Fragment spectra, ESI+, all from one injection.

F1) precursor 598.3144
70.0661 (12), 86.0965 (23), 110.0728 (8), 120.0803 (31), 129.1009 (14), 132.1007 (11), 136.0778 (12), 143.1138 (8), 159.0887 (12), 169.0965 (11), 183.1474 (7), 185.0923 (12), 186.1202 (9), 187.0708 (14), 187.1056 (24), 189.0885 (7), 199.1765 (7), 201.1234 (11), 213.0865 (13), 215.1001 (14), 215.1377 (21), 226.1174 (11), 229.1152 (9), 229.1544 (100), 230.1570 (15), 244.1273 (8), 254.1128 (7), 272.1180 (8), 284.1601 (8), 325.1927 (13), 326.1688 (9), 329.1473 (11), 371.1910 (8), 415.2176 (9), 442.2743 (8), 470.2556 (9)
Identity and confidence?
By mass alone: 169.0965 C8H13N2O2+, 120.0803 C8H10N+, 86.0965 C5H12N+. Commonly read as 120.0803 (phenylalanine immonium), 86.0965 (leucine or isoleucine immonium), though other structures fit. Formula: undetermined. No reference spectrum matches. RT 197 s.

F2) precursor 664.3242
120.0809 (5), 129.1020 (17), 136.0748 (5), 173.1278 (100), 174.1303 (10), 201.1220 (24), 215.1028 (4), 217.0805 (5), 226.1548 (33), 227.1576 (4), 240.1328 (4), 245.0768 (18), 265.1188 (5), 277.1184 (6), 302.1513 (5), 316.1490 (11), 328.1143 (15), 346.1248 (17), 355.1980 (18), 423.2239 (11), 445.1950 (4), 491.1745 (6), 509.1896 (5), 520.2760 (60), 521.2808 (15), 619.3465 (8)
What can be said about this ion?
By mass alone: 173.1278 C8H17N2O2+, 129.1020 C6H13N2O+, 120.0809 C8H10N+. Formula: undetermined. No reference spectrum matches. RT 200 s.

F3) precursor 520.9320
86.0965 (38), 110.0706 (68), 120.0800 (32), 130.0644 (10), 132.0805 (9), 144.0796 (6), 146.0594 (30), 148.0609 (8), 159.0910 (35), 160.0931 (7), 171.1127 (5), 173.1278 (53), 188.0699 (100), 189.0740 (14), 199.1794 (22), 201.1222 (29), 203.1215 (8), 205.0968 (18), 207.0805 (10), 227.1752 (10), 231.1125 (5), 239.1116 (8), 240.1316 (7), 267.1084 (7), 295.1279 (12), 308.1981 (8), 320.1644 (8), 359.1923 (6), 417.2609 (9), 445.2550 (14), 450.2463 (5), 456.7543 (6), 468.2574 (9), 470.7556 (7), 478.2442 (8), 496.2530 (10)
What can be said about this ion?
By mass alone: 173.1278 C8H17N2O2+, 159.0910 C10H11N2+, 144.0796 C10H10N+, 132.0805 C9H10N+, 130.0644 C9H8N+, 120.0800 C8H10N+, 110.0706 C5H8N3+, 86.0965 C5H12N+. Commonly read as 159.0910 (tryptophan immonium), 120.0800 (phenylalanine immonium), 110.0706 (histidine immonium), though other structures fit. Formula: undetermined. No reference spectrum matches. RT 201 s.

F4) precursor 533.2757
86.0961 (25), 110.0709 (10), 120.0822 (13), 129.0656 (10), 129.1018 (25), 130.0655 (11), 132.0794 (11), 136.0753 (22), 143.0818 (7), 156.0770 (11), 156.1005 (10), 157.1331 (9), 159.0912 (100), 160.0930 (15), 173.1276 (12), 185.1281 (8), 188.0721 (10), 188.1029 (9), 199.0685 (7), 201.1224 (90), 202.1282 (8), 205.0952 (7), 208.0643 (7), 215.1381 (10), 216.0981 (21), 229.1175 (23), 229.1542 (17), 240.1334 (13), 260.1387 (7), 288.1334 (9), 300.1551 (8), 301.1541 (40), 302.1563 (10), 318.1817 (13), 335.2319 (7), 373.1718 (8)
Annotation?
By mass alone: 173.1276 C8H17N2O2+, 159.0912 C10H11N2+, 157.1331 C8H17N2O+, 136.0753 C8H10NO+, 129.1018 C6H13N2O+, 129.0656 C5H9N2O2+, 110.0709 C5H8N3+, 86.0961 C5H12N+. Commonly read as 159.0912 (tryptophan immonium), 136.0753 (tyrosine immonium), 86.0961 (leucine or isoleucine immonium), though other structures fit. Formula: undetermined. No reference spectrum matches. RT 203 s.

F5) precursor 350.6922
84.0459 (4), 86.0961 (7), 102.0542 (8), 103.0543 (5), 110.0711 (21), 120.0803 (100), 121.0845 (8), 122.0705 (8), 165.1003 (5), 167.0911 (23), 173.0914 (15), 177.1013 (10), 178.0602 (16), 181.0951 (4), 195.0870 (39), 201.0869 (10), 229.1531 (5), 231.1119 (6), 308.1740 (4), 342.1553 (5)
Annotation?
By mass alone: 122.0705 C6H8N3+, 120.0803 C8H10N+, 110.0711 C5H8N3+, 103.0543 C8H7+, 102.0542 C4H8NO2+, 86.0961 C5H12N+. Commonly read as 120.0803 (phenylalanine immonium), 110.0711 (histidine immonium), though other structures fit. Formula: undetermined. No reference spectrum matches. RT 203 s.

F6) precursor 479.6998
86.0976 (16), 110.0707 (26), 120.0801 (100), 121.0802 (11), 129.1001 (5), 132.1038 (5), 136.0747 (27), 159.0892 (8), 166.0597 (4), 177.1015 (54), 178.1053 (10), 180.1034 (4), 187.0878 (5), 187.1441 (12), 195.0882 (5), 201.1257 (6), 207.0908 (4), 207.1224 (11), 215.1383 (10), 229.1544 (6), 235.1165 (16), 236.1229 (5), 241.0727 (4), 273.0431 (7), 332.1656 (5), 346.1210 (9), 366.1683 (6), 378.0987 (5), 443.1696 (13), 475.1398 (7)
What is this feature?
By mass alone: 120.0801 C8H10N+, 110.0707 C5H8N3+. Commonly read as 120.0801 (phenylalanine immonium), 110.0707 (histidine immonium), though other structures fit. Formula: undetermined. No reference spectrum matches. RT 206 s.

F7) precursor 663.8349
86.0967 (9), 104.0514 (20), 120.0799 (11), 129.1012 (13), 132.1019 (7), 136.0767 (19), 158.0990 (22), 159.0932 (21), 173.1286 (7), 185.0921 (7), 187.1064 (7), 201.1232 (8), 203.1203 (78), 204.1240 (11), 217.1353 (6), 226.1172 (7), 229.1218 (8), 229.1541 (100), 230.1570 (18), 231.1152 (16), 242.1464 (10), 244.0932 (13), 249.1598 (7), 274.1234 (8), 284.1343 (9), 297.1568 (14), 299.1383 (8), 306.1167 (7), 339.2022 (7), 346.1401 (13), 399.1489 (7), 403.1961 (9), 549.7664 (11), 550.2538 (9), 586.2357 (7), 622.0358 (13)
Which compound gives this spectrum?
By mass alone: 132.1019 C6H14NO2+, 120.0799 C8H10N+, 86.0967 C5H12N+. Formula: undetermined. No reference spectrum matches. RT 207 s.

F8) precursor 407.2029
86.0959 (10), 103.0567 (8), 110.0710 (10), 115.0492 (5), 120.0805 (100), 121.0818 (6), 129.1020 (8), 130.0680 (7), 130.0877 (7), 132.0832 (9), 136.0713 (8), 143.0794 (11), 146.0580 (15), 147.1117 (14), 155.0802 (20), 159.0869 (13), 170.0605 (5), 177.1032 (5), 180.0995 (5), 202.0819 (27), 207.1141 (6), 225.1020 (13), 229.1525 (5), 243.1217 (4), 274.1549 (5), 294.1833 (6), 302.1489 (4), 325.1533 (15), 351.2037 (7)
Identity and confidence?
By mass alone: 147.1117 C6H15N2O2+, 129.1020 C6H13N2O+, 120.0805 C8H10N+, 110.0710 C5H8N3+, 86.0959 C5H12N+. Commonly read as 120.0805 (phenylalanine immonium), though other structures fit. Formula: undetermined. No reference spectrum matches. RT 209 s.

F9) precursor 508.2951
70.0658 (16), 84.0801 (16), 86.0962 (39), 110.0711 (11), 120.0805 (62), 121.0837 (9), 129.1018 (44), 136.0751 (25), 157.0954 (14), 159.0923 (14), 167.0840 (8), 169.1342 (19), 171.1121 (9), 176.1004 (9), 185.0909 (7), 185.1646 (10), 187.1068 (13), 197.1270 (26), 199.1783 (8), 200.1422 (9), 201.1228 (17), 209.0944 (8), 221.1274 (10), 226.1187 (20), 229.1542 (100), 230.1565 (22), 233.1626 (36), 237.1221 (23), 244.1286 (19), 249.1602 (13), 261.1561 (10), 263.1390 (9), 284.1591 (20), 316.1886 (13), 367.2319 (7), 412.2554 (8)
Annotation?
By mass alone: 171.1121 C8H15N2O2+, 136.0751 C8H10NO+, 129.1018 C6H13N2O+, 120.0805 C8H10N+, 110.0711 C5H8N3+, 86.0962 C5H12N+, 84.0801 C5H10N+. Commonly read as 136.0751 (tyrosine immonium), 120.0805 (phenylalanine immonium), 86.0962 (leucine or isoleucine immonium), though other structures fit. Formula: undetermined. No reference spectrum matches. RT 211 s.

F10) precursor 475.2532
70.0653 (8, C4H8N+), 72.0812 (10, C4H10N+), 84.0460 (8), 86.0977 (30), 110.0700 (20, C5H8N3+), 120.0802 (76, C8H10N+), 121.0848 (11), 128.1053 (12), 129.1022 (16, C6H13N2O+), 130.0498 (40, C5H8NO3+), 130.0847 (10), 132.0799 (17, C9H10N+), 136.0742 (12, C8H10NO+), 147.1118 (11, C6H15N2O2+), 159.0904 (41, C10H11N2+), 170.0593 (24, C11H8NO+), 173.1284 (100, C8H17N2O2+), 174.1308 (10), 185.1656 (11), 191.1163 (22, C11H15N2O+), 199.1032 (9, C4H15N4O5+), 199.1808 (9), 200.1384 (14, C9H18N3O2+), 201.1225 (17, C9H17N2O3+), 213.1585 (11, C11H21N2O2+), 215.1026 (13, C9H15N2O4+), 215.1381 (17, C10H19N2O3+), 217.1364 (8), 219.1120 (14, C12H15N2O2+), 225.0960 (11), 227.1037 (15, C13H13N3O+•), 229.1539 (29, C11H21N2O3+), 233.1645 (8, C14H21N2O+), 235.1066 (24, C12H15N2O3+), 332.1994 (9, C23H26NO+), 356.1444 (9)
What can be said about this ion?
Tentative composition C24H35N4O6+. This ion alone may not settle the call. Estimated probability 0.58. RT 211 s.

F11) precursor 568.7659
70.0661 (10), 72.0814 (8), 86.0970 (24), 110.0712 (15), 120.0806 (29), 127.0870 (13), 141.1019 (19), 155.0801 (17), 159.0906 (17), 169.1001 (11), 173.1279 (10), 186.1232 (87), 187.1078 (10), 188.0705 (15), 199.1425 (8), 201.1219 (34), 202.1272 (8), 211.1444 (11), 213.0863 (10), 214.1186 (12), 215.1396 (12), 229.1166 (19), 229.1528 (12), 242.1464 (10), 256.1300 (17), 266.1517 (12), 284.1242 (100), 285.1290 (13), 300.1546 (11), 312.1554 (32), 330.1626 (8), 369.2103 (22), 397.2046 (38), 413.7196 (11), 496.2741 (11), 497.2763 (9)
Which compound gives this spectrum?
By mass alone: 173.1279 C8H17N2O2+, 169.1001 C13H13+, 159.0906 C10H11N2+, 141.1019 C7H13N2O+, 120.0806 C8H10N+. Commonly read as 159.0906 (tryptophan immonium), 120.0806 (phenylalanine immonium), though other structures fit. Formula: undetermined. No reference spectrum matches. RT 213 s.

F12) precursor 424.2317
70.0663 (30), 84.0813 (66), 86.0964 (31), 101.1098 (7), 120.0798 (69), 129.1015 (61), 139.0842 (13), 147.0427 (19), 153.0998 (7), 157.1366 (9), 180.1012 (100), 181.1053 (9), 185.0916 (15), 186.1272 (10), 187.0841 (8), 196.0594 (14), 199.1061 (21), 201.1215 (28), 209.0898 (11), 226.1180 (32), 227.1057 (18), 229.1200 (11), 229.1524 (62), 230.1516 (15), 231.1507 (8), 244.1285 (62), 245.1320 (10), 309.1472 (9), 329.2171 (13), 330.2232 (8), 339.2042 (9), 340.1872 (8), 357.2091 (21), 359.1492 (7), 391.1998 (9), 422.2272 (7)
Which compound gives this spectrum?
By mass alone: 129.1015 C6H13N2O+, 120.0798 C8H10N+, 86.0964 C5H12N+. Commonly read as 120.0798 (phenylalanine immonium), 86.0964 (leucine or isoleucine immonium), though other structures fit. Formula: undetermined. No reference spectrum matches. RT 219 s.

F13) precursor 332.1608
110.0710 (7, C5H8N3+), 120.0810 (20, C8H10N+), 124.0727 (4), 130.0663 (8), 133.0995 (3), 138.0553 (3, C7H8NO2+), 166.0609 (13, C7H8N3O2+), 185.0951 (4, C13H13O+), 186.0991 (7), 198.0648 (5, C11H8N3O+), 212.0832 (7, C14H12O2+•), 213.0822 (4), 220.1116 (4, C16H14N+), 223.1562 (5), 229.0838 (4, C12H11N3O2+•), 229.1626 (3), 230.0921 (8, C12H12N3O2+), 237.1361 (10), 244.0714 (13, C12H10N3O3+ (loss of C5H12O)), 257.0814 (5), 286.1560 (6), 288.1677 (5), 314.1476 (32, C17H20N3O3+ (loss of H2O)), 315.1512 (6), 332.1604 (100, precursor)
Identity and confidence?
Tentative composition C17H22N3O4+. A better scan would help confirm this. Estimated probability 0.71. RT 226 s.

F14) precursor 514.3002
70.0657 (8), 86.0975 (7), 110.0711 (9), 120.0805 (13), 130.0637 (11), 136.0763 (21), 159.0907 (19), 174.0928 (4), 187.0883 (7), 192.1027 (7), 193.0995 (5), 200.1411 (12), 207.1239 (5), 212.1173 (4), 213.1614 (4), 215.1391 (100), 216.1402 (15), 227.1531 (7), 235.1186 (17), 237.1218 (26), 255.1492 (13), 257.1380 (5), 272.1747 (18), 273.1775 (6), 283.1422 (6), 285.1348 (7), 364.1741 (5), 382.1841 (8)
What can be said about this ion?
By mass alone: 159.0907 C10H11N2+, 120.0805 C8H10N+, 110.0711 C5H8N3+. Commonly read as 159.0907 (tryptophan immonium), though other structures fit. Formula: undetermined. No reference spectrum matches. RT 226 s.

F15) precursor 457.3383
72.0821 (8), 86.0964 (60, C5H12N+), 87.0971 (5), 120.0799 (10, C8H10N+), 132.1036 (5), 159.0929 (5), 180.0993 (8), 185.1631 (100, C10H21N2O+), 186.1685 (18), 199.1790 (46, C11H23N2O+), 213.1592 (51, C11H21N2O2+), 214.1590 (6, C15H20N+), 227.1761 (19), 231.1682 (8), 239.1137 (4, C10H15N4O3+), 245.1844 (30, C12H25N2O3+), 246.1875 (8), 260.1190 (5), 326.2396 (10), 455.2835 (4)
Best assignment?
Ion C23H45N4O5+, likely [M+H]+ of C23H44N4O5; structure open. A better scan would help confirm this. Estimated probability 0.93. RT 228 s.

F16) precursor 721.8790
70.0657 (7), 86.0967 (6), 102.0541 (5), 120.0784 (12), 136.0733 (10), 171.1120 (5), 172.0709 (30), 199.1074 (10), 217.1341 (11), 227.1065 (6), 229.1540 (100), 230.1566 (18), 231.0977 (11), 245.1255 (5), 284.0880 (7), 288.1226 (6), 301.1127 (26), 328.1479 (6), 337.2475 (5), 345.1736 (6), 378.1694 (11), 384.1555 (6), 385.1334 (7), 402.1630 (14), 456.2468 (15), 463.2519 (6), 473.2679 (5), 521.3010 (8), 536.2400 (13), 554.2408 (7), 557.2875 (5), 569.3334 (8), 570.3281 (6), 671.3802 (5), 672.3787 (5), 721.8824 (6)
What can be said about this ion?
By mass alone: 172.0709 C6H10N3O3+, 171.1120 C8H15N2O2+, 86.0967 C5H12N+. Formula: undetermined. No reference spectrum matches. RT 236 s.

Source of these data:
Sample origin: Mus musculus
Acquired on: impact
Sample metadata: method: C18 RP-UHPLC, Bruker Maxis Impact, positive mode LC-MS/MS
Tags: GNPS, Metabolomics, mus musculus
